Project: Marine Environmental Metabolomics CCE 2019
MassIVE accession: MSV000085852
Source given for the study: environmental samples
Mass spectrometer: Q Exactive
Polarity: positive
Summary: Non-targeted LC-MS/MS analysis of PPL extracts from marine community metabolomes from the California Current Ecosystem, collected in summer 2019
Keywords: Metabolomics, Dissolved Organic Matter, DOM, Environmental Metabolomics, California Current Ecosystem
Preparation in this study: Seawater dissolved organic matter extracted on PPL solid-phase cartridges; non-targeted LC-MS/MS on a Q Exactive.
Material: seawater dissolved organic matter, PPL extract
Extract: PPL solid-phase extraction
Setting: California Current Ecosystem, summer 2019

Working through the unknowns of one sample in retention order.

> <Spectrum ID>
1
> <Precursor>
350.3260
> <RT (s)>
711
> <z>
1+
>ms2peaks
83.0861(2%) | 85.1017(15%) [C6H13+] | 87.0446(2%) | 89.0603(100%) | 97.1016(2%) | 107.0708(6%) [C4H11O3+] |
133.0860(26%) | 151.0965(66%) [C6H15O4+] | 187.0024(1%) | 271.2626(2%) | 333.2994(17%)
Assignment: [M+NH4]+ of C19H40O4; a weak lead is 2-[2-(2-tridecoxyethoxy)ethoxy]ethanol, CCCCCCCCCCCCCOCCOCCOCCO or something close to it. Likely class: Organooxygen compounds. Confidence 0.53.
Chance of each structure for C19H40O4 [M+NH4]+: 0.35 2-[2-(2-tridecoxyethoxy)ethoxy]ethanol, CCCCCCCCCCCCCOCCOCCOCCO; 0.65 other

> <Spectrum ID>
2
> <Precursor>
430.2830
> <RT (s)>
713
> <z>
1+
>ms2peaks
83.0859(1%) | 85.1018(11%) [C6H13+] | 89.0603(82%) [C4H9O2+] | 97.1017(2%) | 107.0705(5%) [C4H11O3+] | 111.1171(2%) |
133.0860(31%) [C6H13O3+] | 151.0965(100%) [C6H15O4+] | 271.2631(3%) | 311.2943(37%) | 333.2999(82%) [C19H41O4+ loss of H3NO3S]
Assignment: [M+NH4]+ of C19H40O7S; probably 2-[2-(2-tridecoxyethoxy)ethoxy]ethyl hydrogen sulfate, CCCCCCCCCCCCCOCCOCCOCCOS(=O)(=O)O or a near isomer. Likely class: Organic sulfuric acids and derivatives. Confidence 0.73.
Chance of each structure for C19H40O7S [M+NH4]+: 0.73 2-[2-(2-tridecoxyethoxy)ethoxy]ethyl hydrogen sulfate, CCCCCCCCCCCCCOCCOCCOCCOS(=O)(=O)O; 0.27 other

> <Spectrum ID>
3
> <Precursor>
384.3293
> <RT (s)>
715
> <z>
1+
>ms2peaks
79.0548(15%) [C6H7+] | 81.0705(84%) [C6H9+] | 83.0862(50%) [C6H11+] | 85.1018(9%) [C6H13+] | 91.0547(10%) [C7H7+] | 93.0704(21%) [C7H9+] |
95.0860(100%) [C7H11+] | 97.0652(12%) [C6H9O+] | 97.1016(53%) [C7H13+] | 100.0760(13%) [C5H10NO+] | 107.0861(16%) [C8H11+] | 109.1014(56%) [C8H13+] |
111.1173(14%) [C8H15+] | 114.0916(12%) [C6H12NO+] | 119.0857(12%) [C9H11+] | 121.1013(33%) [C9H13+] | 123.1171(33%) [C9H15+] | 133.1012(24%) [C10H13+] |
135.1170(31%) [C10H15+] | 137.1326(10%) [C10H17+] | 147.1172(16%) [C11H15+] | 149.1321(14%) [C11H17+] | 161.1326(17%) [C12H17+] | 163.1477(12%) [C12H19+] |
173.1357(9%) [C10H21S+] | 175.1481(16%) [C13H19+] | 189.1632(10%) | 191.1795(9%) [C14H23+] | 219.2120(9%) [C16H27+] | 301.2882(47%) |
319.2995(98%) [C22H39O+ loss of CH7NS] | 321.3161(9%) [C22H41O+ loss of CH5NS] | 336.3258(47%) [C22H42NO+ loss of CH4S] | 338.3416(30%) [C22H44NO+ loss of CH2S] | 367.3041(17%) [C23H43OS+ loss of NH3] | 384.3293(48%) [C23H46NOS+ precursor]
Assignment: Likely formula C23H45NOS ([M+H]+, ion C23H46NOS+). Confidence 0.85.

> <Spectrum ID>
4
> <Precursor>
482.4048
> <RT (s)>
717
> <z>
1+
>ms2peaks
83.0860(3%) | 85.1018(13%) [C6H13+] | 87.0447(4%) [C4H7O2+] | 89.0603(100%) | 89.9103(2%) | 93.0713(2%) |
97.1018(5%) [C7H13+] | 99.1175(3%) | 111.1170(3%) | 113.1323(3%) | 117.0918(3%) | 133.0861(53%) |
177.1120(14%) | 183.9251(2%) | 219.1742(32%) [C15H23O+] | 239.1503(3%) | 271.2645(5%) | 283.1750(15%) [C12H27O7+] |
400.3108(10%) | 402.3148(4%) | 465.3810(13%) [C25H53O7+ loss of NH3] | 469.2025(2%)
Assignment: Likely formula C25H52O7 ([M+NH4]+, ion C25H56NO7+). Likely class: Organooxygen compounds. Confidence 0.82.
Chance of each structure for C25H52O7 [M+NH4]+: 0.27 CCCCCCCCCCCCCOCCOCCOCCOCCOCCOCCO; 0.08 CCCCCCCCCCCC(C)OCCOCCOCCOCCOCCOCCO (in silico); 0.65 other

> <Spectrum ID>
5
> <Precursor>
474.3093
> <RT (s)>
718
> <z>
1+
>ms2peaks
83.0860(2%) | 85.1018(9%) [C6H13+] | 89.0603(72%) [C4H9O2+] | 97.1016(2%) | 107.0708(4%) [C4H11O3+] | 111.1172(1%) |
133.0860(35%) [C6H13O3+] | 151.0966(6%) [C6H15O4+] | 177.1122(9%) [C8H17O4+] | 195.1228(41%) [C8H19O5+] | 271.2632(5%) [C17H35O2+] | 315.2893(1%) |
333.3003(1%) | 377.3262(100%) [C21H45O5+ loss of H3NO3S]
Assignment: [M+NH4]+ of C21H44O8S; a weak lead is CCCCCCCCCCCCCOCCOCCOCCOCCOS(=O)(=O)O or something close to it. Likely class: Organic sulfuric acids and derivatives. Confidence 0.63.
Chance of each structure for C21H44O8S [M+NH4]+: 0.63 CCCCCCCCCCCCCOCCOCCOCCOCCOS(=O)(=O)O; 0.37 other

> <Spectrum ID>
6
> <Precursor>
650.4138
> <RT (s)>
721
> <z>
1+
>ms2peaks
83.0861(2%) | 85.1019(13%) [C6H13+] | 87.0447(5%) [C4H7O2+] | 89.0603(100%) [C4H9O2+] | 93.0704(1%) | 97.1016(5%) [C7H13+] |
99.1175(2%) | 111.1170(2%) | 117.0912(8%) [C6H13O2+] | 128.1190(2%) | 131.0703(2%) | 133.0861(59%) [C6H13O3+] |
161.1168(2%) | 177.1122(18%) [C8H17O4+] | 221.1392(3%) | 227.2375(3%) | 265.1720(2%) | 271.2628(8%) |
273.3097(1%) | 283.1753(4%) [C12H27O7+] | 315.2907(6%) [C19H39O3+] | 327.2024(3%) | 353.2230(1%) | 371.2272(11%) [C16H35O9+] |
374.0893(2%) | 443.3336(3%) | 509.4067(2%) | 553.4318(41%) [C29H61O9+ loss of H3NO3S] | 570.4579(20%) | 626.5439(2%)
Assignment: [M+NH4]+ of C29H60O12S; a weak lead is CCCCCCCCCCCCCOCCOCCOCCOCCOCCOCCOCCOCCOS(=O)(=O)O or something close to it. Likely class: Organic sulfuric acids and derivatives. Confidence 0.51.
Chance of each structure for C29H60O12S [M+NH4]+: 0.40 CCCCCCCCCCCCCOCCOCCOCCOCCOCCOCCOCCOCCOS(=O)(=O)O; 0.60 other

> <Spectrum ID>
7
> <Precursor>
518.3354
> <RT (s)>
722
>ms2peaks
83.0861(2%) | 85.1018(13%) [C6H13+] | 87.0445(2%) | 89.0603(92%) [C4H9O2+] | 91.0762(1%) | 97.1017(4%) [C7H13+] |
99.1174(2%) | 107.0707(2%) | 111.1174(2%) | 113.1324(1%) | 117.0914(2%) | 125.1330(1%) |
133.0861(58%) [C6H13O3+] | 151.0972(4%) | 177.1120(10%) [C8H17O4+] | 195.1231(3%) | 221.1397(2%) | 227.2373(2%) |
239.1489(30%) [C10H23O6+] | 241.2166(9%) [C15H29O2+] | 271.2636(7%) [C17H35O2+] | 315.2882(5%) | 377.3267(2%) | 421.3524(100%) [C23H49O6+ loss of H3NO3S] |
438.3759(3%)
Assignment: [M+NH4]+ of C23H48O9S; probably CCCCCCCCCCCCCOCCOCCOCCOCCOCCOS(=O)(=O)O or a near isomer. Likely class: Organic sulfuric acids and derivatives. Confidence 0.70.
Chance of each structure for C23H48O9S [M+NH4]+: 0.70 CCCCCCCCCCCCCOCCOCCOCCOCCOCCOS(=O)(=O)O; 0.30 other

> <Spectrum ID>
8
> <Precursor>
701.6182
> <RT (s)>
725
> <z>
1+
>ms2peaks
81.0706(3%) | 91.0546(2%) | 95.0859(4%) | 105.0703(43%) [C8H9+] | 109.1014(2%) | 117.0702(29%) [C9H9+] |
119.0856(2%) | 122.0966(5%) [C8H12N+] | 123.1165(2%) | 131.0856(41%) [C10H11+] | 143.0857(7%) [C11H11+] | 145.1009(12%) |
157.1012(3%) | 159.1174(6%) [C12H15+] | 171.1168(3%) | 173.1325(6%) [C13H17+] | 187.1483(5%) [C14H19+] | 195.1159(3%) |
197.1333(3%) | 201.1643(4%) | 215.1805(4%) [C16H23+] | 251.1796(2%) | 257.1884(2%) | 292.2947(2%) |
355.3002(16%) [C25H39O+] | 367.2992(8%) [C26H39O+] | 384.3259(100%) [C26H42NO+] | 401.3525(50%) [C26H45N2O+] | 401.4051(3%) | 447.0362(2%) |
633.3206(3%) | 665.5978(39%) [C44H77N2O2+ loss of 2 H2O] | 673.1849(2%) | 690.5595(2%)
Assignment: [M+H]+ of C44H80N2O4; a weak lead is CCCCCCC(O)CCCCCCCCCCC(=O)NCc1cccc(CNC(=O)CCCCCCCCCCC(O)CCCCCC)c1 or something close to it. Likely class: Fatty Acyls. Confidence 0.53.
Chance of each structure for C44H80N2O4 [M+H]+: 0.53 CCCCCCC(O)CCCCCCCCCCC(=O)NCc1cccc(CNC(=O)CCCCCCCCCCC(O)CCCCCC)c1; 0.47 other

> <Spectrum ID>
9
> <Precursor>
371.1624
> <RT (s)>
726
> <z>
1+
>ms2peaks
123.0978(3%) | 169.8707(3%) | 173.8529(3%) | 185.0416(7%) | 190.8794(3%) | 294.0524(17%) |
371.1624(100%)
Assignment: Reads as siloxane background ion. A better scan would help confirm this. Confidence 0.93.

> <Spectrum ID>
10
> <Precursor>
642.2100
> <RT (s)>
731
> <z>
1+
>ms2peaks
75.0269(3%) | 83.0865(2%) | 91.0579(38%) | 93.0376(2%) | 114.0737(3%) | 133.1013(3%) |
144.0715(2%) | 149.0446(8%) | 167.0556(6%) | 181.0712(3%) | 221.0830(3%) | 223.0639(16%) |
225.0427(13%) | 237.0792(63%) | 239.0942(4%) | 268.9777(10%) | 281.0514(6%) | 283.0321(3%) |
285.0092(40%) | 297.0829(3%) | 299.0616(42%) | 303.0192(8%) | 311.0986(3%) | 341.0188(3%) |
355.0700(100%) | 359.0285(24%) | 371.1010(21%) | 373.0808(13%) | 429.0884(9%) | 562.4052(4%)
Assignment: Reads as siloxane background ion. Confidence 0.95.

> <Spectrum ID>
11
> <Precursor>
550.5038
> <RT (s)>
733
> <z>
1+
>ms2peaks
83.0862(2%) | 85.1016(5%) [C6H13+] | 87.0446(18%) [C4H7O2+] | 89.0603(6%) | 97.1016(3%) | 103.0758(100%) [C5H11O2+] |
107.0710(3%) | 111.1171(1%) | 119.0708(5%) [C5H11O3+] | 121.0864(4%) | 147.1017(2%) | 153.1651(1%) |
171.1383(1%)
Assignment: Likely formula C31H64O6 ([M+NH4]+, ion C31H68NO6+). Likely class: Organooxygen compounds. A better scan would help confirm this. Confidence 0.84.
Chance of each structure for C31H64O6 [M+NH4]+: 0.15 CCCCCCCCCCCCCCCCOCC(C)OCC(C)OCC(C)OCC(C)OCC(C)O (in silico); 0.85 other

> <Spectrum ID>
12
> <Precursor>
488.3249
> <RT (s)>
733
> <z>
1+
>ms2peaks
80.9485(2%) | 83.0862(3%) | 84.1186(2%) | 85.1019(13%) [C6H13+] | 87.0450(2%) | 89.0603(100%) [C4H9O2+] |
90.9769(3%) | 93.9841(2%) | 97.1015(4%) | 107.0709(6%) [C4H11O3+] | 116.1262(2%) | 133.0861(40%) [C6H13O3+] |
146.9841(2%) | 151.0968(6%) [C6H15O4+] | 177.1125(10%) [C8H17O4+] | 195.1229(48%) [C8H19O5+] | 213.2418(2%) | 226.9515(2%) |
243.3013(2%) | 285.2787(6%) [C18H37O2+] | 306.2157(2%) | 327.2512(5%) | 391.3420(97%) [C22H47O5+ loss of H3NO3S]
Assignment: [M+NH4]+ of C22H46O8S; probably CCCCCCCCCCCCCCOCCOCCOCCOCCOS(=O)(=O)O or a near isomer. Likely class: Organic sulfuric acids and derivatives. Confidence 0.74.
Chance of each structure for C22H46O8S [M+NH4]+: 0.74 CCCCCCCCCCCCCCOCCOCCOCCOCCOS(=O)(=O)O; 0.26 other

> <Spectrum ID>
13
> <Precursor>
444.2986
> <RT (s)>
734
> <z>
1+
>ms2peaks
83.0864(3%) | 85.1018(13%) [C6H13+] | 89.0603(99%) [C4H9O2+] | 97.1018(5%) [C7H13+] | 99.1176(3%) | 107.0709(5%) [C4H11O3+] |
133.0860(38%) [C6H13O3+] | 151.0965(100%) [C6H15O4+] | 225.2408(3%) | 311.2939(4%) | 347.3155(88%) [C20H43O4+ loss of H3NO3S]
Assignment: [M+NH4]+ of C20H42O7S; probably 2-[2-(2-tetradecoxyethoxy)ethoxy]ethyl hydrogen sulfate, CCCCCCCCCCCCCCOCCOCCOCCOS(=O)(=O)O or a near isomer. Likely class: Organic sulfuric acids and derivatives. Confidence 0.72.
Chance of each structure for C20H42O7S [M+NH4]+: 0.72 2-[2-(2-tetradecoxyethoxy)ethoxy]ethyl hydrogen sulfate, CCCCCCCCCCCCCCOCCOCCOCCOS(=O)(=O)O; 0.28 other

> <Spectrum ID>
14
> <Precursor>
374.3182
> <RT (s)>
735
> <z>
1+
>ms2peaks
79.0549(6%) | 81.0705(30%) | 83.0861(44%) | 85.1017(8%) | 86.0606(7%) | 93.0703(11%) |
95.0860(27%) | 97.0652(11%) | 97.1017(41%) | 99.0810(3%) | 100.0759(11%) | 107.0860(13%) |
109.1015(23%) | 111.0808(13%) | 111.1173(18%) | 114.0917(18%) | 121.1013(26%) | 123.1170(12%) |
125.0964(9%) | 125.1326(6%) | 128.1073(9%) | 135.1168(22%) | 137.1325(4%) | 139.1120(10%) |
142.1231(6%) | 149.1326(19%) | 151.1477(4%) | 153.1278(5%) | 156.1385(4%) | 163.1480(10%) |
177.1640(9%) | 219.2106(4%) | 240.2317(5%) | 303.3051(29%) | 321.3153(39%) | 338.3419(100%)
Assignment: Neutral losses: HCl to 338.3419. Small ions: 163.1480 C12H19+, 153.1278 C10H17O+, 149.1326 C11H17+, 142.1231 C8H16NO+, 139.1120 C9H15O+, 135.1168 C10H15+, 128.1073 C7H14NO+, 125.1326 C9H17+, 125.0964 C8H13O+, 123.1170 C9H15+, 121.1013 C9H13+, 114.0917 C6H12NO+, 111.1173 C8H15+, 111.0808 C7H11O+, 109.1015 C8H13+, 107.0860 C8H11+, 100.0759 C5H10NO+, 97.1017 C7H13+, 97.0652 C6H9O+, 95.0860 C7H11+, 93.0703 C7H9+, 86.0606 C4H8NO+, 85.1017 C6H13+, 83.0861 C6H11+, 81.0705 C6H9+, 79.0549 C6H7+. No formula scored well. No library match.

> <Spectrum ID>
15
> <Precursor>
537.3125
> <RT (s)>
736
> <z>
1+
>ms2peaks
81.0706(1%) | 83.9649(2%) | 127.8569(1%) | 223.9302(2%) | 281.2955(2%) | 282.2798(8%) |
327.0781(61%) [C18H16O4P+] | 327.1161(3%) | 397.1559(32%) [C23H26O4P+] | 457.3500(100%) | 458.7747(1%) | 467.2349(38%) [C28H36O4P+ loss of C5H10] |
467.2992(3%) | 537.3130(55%) [C33H46O4P+ precursor]
Assignment: Likely formula C33H45O4P ([M+H]+, ion C33H46O4P+). Likely class: Organic phosphoric acids and derivatives. Confidence 0.76.
Chance of each structure for C33H45O4P [M+H]+: 0.49 tris[4-(2-methylbutan-2-yl)phenyl] phosphate, CCC(C)(C)c1ccc(OP(=O)(Oc2ccc(C(C)(C)CC)cc2)Oc2ccc(C(C)(C)CC)cc2)cc1; 0.03 tris[2-(2-methylbutan-2-yl)phenyl] phosphate, CCC(C)(C)c1ccccc1OP(=O)(Oc1ccccc1C(C)(C)CC)Oc1ccccc1C(C)(C)CC; 0.03 tris(4-pentan-3-ylphenyl) phosphate, CCC(CC)c1ccc(OP(=O)(Oc2ccc(C(CC)CC)cc2)Oc2ccc(C(CC)CC)cc2)cc1; 0.45 other

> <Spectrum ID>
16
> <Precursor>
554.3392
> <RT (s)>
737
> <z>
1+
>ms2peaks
76.0399(22%) | 81.0704(5%) [C6H9+] | 95.0860(5%) [C7H11+] | 109.1014(5%) [C8H13+] | 135.1173(7%) [C10H15+] | 163.1956(4%) |
237.2209(6%) | 312.2533(17%) | 327.0782(51%) [C18H16O4P+] | 397.1564(31%) [C23H26O4P+] | 467.2340(33%) | 476.3601(4%) |
537.3128(100%) [C33H46O4P+ loss of NH3]
Assignment: Best ion formula, uncertain: C33H49NO4P+. Confidence 0.73.
Chance of each structure for C33H45O4P [M+NH4]+: 0.46 tris[4-(2-methylbutan-2-yl)phenyl] phosphate, CCC(C)(C)c1ccc(OP(=O)(Oc2ccc(C(C)(C)CC)cc2)Oc2ccc(C(C)(C)CC)cc2)cc1; 0.05 tris(4-pentylphenyl) phosphate, CCCCCc1ccc(OP(=O)(Oc2ccc(CCCCC)cc2)Oc2ccc(CCCCC)cc2)cc1; 0.49 other
